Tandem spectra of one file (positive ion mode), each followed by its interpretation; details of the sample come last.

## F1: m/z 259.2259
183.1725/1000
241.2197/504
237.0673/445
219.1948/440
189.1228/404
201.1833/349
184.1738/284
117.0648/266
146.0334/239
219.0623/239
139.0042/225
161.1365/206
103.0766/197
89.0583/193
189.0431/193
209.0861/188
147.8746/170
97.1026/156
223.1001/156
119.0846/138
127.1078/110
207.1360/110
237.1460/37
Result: Low-mass fragments fit 103.0766 C5H11O2+, 89.0583 C4H9O2+. Formula: undetermined. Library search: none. RT = 53 s

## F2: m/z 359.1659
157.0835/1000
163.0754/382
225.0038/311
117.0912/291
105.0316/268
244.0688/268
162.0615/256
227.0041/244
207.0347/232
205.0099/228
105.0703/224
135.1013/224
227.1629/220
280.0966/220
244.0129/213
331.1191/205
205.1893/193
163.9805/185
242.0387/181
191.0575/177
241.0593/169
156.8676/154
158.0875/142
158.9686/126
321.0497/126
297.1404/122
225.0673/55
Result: Low-mass fragments fit 135.1013 C6H15O3+, 105.0703 C8H9+. Formula: undetermined. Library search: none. RT = 72 s

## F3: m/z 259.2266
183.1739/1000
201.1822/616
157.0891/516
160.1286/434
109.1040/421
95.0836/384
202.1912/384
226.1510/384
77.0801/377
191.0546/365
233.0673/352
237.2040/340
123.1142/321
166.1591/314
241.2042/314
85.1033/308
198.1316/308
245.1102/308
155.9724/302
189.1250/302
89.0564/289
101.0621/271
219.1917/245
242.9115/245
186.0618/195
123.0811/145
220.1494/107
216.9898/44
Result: Ion formula probably C15H31O3+. Much of the strong signal is not assigned to this ion. RT = 123 s

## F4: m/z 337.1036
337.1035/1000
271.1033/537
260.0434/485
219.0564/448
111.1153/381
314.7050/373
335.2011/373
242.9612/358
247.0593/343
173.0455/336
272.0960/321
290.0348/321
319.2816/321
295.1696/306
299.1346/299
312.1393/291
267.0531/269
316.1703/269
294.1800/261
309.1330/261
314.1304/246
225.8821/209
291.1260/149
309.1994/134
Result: Low-mass fragments fit 111.1153 C8H15+. Tentative formulas, best first: C15H17N2O7+ (38% of fragment height). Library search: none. RT = 135 s

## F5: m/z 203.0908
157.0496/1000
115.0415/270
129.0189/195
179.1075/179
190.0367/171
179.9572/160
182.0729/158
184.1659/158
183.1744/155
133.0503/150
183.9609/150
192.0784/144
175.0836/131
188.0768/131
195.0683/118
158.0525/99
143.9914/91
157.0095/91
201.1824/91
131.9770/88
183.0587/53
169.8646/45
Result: Ion formula probably C9H15O5+. May be an in-source fragment. Much of the strong signal is not assigned to this ion. RT = 174 s

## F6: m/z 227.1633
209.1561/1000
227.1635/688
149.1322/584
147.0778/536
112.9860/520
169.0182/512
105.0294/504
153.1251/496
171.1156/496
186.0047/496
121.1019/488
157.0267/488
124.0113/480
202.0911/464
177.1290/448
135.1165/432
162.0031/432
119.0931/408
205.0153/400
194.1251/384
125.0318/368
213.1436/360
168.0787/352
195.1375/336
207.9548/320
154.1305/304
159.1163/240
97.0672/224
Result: Composition C13H23O3+; not identified further. A better scan would help confirm this. Much of the strong signal is not assigned to this ion. RT = 195 s

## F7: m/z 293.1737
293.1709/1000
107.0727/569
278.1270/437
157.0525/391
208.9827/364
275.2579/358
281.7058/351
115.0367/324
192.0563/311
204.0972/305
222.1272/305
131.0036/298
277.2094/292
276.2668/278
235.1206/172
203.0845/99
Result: Ion formula probably C15H26NaO4+. This ion alone may not settle the call. Much of the strong signal is not assigned to this ion. RT = 199 s

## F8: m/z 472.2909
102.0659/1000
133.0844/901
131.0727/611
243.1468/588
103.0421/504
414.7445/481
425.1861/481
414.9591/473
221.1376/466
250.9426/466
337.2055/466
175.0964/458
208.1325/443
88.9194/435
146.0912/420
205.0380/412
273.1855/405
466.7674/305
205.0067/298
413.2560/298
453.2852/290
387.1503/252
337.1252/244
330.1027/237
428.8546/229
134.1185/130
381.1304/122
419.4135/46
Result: Low-mass fragments fit 146.0912 C5H12N3O2+, 134.1185 C6H16NO2+. Formula: undetermined. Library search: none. RT = 208 s

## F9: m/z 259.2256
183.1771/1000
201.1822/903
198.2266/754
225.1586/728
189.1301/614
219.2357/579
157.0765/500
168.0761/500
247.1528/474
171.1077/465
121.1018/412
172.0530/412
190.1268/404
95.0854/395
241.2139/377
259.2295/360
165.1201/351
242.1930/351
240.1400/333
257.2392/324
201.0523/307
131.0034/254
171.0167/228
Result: Mass differences fit H2O to 241.2139. Formula: undetermined. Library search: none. RT = 217 s

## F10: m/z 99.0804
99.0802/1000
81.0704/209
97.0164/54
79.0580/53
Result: Ion C6H11O+, likely [M+H]+ of C6H10O; structure open. Confidence 0.85. RT = 226 s.
Fragment ions: m/z 81.0704 C6H9+ loss of H2O | m/z 99.0802 precursor
Chance of each structure for C6H10O [M+H]+: Cyclohexanone, O=C1CCCCC1 (16%) | 1-methyl-2-methylidenecyclobutan-1-ol, C=C1CCC1(C)O (11%) | 1-methyl-2-oxabicyclo[2.2.0]hexane, CC12CCC1CO2 (7%) | not listed (66%)

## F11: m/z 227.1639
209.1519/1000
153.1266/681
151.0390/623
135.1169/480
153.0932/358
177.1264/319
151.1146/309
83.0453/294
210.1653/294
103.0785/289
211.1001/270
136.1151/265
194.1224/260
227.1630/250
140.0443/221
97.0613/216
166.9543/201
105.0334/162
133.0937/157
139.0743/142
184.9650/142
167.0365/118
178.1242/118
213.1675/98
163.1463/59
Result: Ion C13H23O3+, likely [M+H]+ of C13H22O3; structure open. Much of the strong signal is not assigned to this ion. RT = 229 s

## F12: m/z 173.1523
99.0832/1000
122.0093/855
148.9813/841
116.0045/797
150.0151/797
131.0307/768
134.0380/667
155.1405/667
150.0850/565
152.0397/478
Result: Ion formula probably C10H21O2+. A better scan would help confirm this. Much of the strong signal is not assigned to this ion. RT = 229 s

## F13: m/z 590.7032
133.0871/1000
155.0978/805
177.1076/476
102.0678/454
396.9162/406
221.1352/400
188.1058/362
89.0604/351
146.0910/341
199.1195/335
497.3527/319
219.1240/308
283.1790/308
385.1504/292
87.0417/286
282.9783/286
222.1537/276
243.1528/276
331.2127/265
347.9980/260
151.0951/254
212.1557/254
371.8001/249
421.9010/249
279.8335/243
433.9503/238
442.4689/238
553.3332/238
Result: Low-mass fragments fit 146.0910 C5H12N3O2+, 89.0604 C4H9O2+. Formula: undetermined. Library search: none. RT = 240 s

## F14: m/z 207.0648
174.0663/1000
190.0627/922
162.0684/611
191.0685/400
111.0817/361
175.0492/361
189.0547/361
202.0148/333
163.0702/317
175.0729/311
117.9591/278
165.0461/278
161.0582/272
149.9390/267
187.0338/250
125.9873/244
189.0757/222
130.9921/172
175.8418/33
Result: Ion formula probably C11H11O4+. RT = 247 s

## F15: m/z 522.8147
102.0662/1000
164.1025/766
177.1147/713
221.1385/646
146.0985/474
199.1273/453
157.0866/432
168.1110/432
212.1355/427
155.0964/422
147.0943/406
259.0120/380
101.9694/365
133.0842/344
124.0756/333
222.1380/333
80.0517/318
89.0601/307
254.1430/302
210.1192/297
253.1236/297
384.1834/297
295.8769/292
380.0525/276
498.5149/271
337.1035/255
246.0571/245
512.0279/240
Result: Low-mass fragments fit 89.0601 C4H9O2+. Formula: undetermined. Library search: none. RT = 249 s

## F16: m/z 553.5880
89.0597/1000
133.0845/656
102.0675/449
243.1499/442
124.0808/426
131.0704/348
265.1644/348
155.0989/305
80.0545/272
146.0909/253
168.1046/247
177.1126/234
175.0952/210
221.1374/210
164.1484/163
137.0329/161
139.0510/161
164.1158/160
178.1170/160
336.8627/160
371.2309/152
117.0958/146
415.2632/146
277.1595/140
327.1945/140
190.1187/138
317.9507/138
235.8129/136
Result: Low-mass fragments fit 146.0909 C5H12N3O2+, 89.0597 C4H9O2+. Formula: undetermined. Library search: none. RT = 250 s

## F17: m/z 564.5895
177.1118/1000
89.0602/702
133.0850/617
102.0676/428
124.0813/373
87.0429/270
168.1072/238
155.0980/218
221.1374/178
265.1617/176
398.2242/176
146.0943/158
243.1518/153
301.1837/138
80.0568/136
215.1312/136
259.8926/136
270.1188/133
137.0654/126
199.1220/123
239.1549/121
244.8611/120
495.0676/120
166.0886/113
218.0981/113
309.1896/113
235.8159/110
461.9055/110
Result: Low-mass fragments fit 89.0602 C4H9O2+, 87.0429 C4H7O2+. Formula: undetermined. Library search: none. RT = 251 s

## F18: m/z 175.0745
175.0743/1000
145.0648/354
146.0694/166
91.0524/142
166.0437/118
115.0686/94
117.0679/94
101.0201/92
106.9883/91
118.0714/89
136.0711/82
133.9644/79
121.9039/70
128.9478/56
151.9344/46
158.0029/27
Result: Composition C11H11O2+; not identified further. A better scan would help confirm this. RT = 268 s

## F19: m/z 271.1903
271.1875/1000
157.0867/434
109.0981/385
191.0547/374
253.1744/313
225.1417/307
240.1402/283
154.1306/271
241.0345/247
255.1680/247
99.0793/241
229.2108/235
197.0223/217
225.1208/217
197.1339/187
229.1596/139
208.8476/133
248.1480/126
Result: Ion formula probably C15H27O4+. A better scan would help confirm this. Much of the strong signal is not assigned to this ion. RT = 272 s

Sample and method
Species named by the depositors: Homo sapiens
Mass spectrometer: maXis
Study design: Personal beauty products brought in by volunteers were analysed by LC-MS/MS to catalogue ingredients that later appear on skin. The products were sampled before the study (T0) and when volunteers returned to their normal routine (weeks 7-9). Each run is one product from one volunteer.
Method: UPLC-Q-TOF maXis positive mode
Material: personal beauty product
Title: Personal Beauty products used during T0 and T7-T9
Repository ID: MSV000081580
